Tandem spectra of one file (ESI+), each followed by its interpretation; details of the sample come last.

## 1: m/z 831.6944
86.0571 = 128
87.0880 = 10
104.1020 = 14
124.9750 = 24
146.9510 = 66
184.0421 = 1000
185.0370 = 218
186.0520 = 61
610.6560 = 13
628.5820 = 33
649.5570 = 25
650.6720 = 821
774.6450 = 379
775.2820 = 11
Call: Tentative composition C47H96N2O7P+. Another ion of the same compound would help confirm this. Retention time: 1759 s.

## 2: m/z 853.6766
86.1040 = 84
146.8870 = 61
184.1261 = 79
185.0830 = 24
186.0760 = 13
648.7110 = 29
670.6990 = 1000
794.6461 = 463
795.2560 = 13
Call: Probably SM 42:1;O3, C47H95N2O7P, as [M+Na]+. This scan alone may not settle the call. Retention time: 1761 s.

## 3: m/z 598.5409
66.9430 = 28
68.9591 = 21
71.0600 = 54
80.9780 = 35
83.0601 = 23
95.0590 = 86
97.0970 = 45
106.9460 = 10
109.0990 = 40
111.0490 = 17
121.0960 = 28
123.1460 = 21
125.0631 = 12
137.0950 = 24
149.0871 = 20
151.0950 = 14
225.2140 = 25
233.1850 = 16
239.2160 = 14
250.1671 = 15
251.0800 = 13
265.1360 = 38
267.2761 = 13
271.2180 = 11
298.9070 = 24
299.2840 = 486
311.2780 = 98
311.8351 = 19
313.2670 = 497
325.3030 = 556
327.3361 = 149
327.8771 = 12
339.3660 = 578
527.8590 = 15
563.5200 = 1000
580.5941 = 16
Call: Tentative composition C36H72NO5+. Much of the strong signal is not assigned to this ion. Retention time: 1762 s.

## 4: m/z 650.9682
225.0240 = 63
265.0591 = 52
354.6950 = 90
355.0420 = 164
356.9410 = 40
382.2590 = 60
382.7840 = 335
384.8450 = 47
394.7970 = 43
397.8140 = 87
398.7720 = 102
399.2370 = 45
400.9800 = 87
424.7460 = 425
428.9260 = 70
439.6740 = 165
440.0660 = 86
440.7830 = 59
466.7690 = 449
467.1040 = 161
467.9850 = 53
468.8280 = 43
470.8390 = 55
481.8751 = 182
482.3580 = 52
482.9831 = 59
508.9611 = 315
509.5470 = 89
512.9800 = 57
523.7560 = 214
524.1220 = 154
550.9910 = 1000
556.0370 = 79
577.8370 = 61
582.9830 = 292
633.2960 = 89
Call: Likely inorganic or metal-containing ion. Retention time: 1763 s.

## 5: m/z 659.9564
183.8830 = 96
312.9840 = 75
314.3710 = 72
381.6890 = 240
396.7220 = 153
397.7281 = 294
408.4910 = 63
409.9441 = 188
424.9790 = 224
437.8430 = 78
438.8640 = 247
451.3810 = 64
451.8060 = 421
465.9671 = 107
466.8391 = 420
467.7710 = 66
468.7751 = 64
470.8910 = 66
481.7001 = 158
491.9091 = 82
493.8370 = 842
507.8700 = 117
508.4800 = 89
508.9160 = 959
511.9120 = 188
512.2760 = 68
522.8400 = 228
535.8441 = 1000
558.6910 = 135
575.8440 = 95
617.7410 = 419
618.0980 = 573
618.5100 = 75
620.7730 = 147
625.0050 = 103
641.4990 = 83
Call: Likely inorganic or metal-containing ion. Retention time: 1763 s.

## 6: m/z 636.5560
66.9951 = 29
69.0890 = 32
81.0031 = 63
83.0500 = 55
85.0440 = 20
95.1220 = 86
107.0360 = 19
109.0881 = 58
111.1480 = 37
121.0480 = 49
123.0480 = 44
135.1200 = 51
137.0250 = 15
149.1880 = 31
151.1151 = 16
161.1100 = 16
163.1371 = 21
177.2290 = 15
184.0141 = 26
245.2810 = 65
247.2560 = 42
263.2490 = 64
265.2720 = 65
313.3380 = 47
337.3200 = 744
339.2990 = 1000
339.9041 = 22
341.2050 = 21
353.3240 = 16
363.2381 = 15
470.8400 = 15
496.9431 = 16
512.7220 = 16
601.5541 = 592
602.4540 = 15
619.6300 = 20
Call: Tentative composition C39H74NO5+. Much of the strong signal is not assigned to this ion. Retention time: 1765 s.

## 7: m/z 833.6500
71.0791 = 12
86.0681 = 107
87.0670 = 14
125.0400 = 21
146.9581 = 69 "C2N2O4P+"
184.0780 = 1000
185.0480 = 230
186.0551 = 69 "C11H8NO2+"
610.6000 = 14
628.6171 = 29
649.6120 = 27
650.2401 = 12
650.6801 = 677 "C43H88NO2+"
651.4041 = 19
774.6381 = 353
Call: Ion formula C47H91N2NaO6P+; adduct and structure open. This scan alone may not settle the call. Retention time: 1765 s.

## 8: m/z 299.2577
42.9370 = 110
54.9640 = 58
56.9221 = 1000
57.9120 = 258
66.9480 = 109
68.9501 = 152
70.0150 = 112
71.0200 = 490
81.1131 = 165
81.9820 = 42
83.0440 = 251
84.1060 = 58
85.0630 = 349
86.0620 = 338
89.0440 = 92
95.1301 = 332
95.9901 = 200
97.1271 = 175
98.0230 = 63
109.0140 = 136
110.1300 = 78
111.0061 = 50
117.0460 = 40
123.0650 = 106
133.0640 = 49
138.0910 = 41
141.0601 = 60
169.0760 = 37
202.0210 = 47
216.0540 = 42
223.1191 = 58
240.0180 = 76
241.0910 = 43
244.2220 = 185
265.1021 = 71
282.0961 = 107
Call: Tentative composition C18H35O3+. This scan alone may not settle the call. Much of the strong signal is not assigned to this ion. Retention time: 1765 s.

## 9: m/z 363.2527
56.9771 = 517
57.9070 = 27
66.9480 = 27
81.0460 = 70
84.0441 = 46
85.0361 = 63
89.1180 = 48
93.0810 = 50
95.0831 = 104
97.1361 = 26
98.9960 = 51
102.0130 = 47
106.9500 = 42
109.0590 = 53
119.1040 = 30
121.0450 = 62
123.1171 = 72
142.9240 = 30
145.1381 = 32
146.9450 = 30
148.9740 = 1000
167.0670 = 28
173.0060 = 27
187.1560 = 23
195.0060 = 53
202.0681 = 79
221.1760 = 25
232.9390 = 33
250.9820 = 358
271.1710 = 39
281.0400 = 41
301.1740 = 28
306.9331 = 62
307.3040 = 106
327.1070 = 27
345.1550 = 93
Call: Tentative composition C22H35O4+. Much of the strong signal is not assigned to this ion. Retention time: 1765 s.

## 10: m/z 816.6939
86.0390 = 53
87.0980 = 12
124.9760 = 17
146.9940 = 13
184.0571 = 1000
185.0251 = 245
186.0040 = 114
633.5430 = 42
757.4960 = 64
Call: Tentative composition C46H95N3O6P+. Another ion of the same compound would help confirm this. Retention time: 1766 s.

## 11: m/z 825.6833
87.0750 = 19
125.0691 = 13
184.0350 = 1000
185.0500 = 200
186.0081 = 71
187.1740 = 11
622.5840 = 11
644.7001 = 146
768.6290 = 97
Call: Ion formula C48H94N2O6P+; adduct and structure open. This scan alone may not settle the call. Retention time: 1768 s.

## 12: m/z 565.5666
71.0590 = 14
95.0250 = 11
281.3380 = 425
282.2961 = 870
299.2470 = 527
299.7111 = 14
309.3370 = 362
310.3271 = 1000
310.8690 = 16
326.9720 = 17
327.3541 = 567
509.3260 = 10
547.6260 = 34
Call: Ion formula C36H73N2O2+; adduct and structure open. This scan alone may not settle the call. Much of the strong signal is not assigned to this ion. Retention time: 1768 s.

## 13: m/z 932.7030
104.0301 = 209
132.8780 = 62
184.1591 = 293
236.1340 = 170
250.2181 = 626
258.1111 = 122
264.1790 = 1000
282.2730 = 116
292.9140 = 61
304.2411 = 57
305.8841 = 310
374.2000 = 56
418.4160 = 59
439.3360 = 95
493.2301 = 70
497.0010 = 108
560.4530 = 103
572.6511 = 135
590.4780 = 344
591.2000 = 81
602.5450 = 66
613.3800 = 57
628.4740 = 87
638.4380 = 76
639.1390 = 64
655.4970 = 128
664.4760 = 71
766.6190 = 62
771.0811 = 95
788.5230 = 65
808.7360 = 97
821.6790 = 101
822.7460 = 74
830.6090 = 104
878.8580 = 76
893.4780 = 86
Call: Tentatively the lipid Hex2Cer 39:1;O2 (C51H97NO13, [M+H]+). Retention time: 1769 s.

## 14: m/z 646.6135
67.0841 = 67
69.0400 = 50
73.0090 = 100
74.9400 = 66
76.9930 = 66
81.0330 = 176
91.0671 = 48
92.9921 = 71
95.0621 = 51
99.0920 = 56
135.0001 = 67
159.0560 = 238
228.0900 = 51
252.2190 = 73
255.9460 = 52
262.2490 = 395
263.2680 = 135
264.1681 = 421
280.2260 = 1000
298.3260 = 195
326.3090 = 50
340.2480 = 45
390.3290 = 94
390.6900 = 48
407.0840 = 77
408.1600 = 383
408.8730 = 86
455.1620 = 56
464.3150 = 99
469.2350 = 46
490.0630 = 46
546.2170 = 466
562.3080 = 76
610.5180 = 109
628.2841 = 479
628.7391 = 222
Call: Tentative composition C42H80NO3+. Much of the strong signal is not assigned to this ion. Retention time: 1770 s.

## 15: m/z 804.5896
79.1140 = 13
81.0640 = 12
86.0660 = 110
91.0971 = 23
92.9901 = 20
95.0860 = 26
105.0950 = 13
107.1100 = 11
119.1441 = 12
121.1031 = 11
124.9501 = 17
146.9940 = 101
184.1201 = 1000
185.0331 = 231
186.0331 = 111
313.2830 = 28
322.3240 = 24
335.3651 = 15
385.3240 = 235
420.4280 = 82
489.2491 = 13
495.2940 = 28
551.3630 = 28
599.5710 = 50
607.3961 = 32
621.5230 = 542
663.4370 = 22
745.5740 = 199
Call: Ion formula C47H83NO7P+; adduct and structure open. This scan alone may not settle the call. Retention time: 1771 s.

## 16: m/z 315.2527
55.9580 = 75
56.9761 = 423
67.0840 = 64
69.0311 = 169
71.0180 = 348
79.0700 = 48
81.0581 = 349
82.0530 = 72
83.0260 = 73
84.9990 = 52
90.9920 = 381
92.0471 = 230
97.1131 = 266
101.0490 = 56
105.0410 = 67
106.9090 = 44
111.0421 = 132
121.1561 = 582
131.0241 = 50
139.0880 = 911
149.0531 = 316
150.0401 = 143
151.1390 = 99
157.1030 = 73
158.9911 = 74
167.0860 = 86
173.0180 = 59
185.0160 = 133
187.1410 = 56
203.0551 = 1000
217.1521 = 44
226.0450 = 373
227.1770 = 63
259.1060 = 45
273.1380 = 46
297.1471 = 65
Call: Ion formula C18H35O4+; adduct and structure open. This scan alone may not settle the call. Much of the strong signal is not assigned to this ion. Retention time: 1771 s.

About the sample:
Organism or sample type: Homo sapiens
Instrument: Orbitrap Eclipse
Method: MS/MS in quadrupole linear ion trap
Material: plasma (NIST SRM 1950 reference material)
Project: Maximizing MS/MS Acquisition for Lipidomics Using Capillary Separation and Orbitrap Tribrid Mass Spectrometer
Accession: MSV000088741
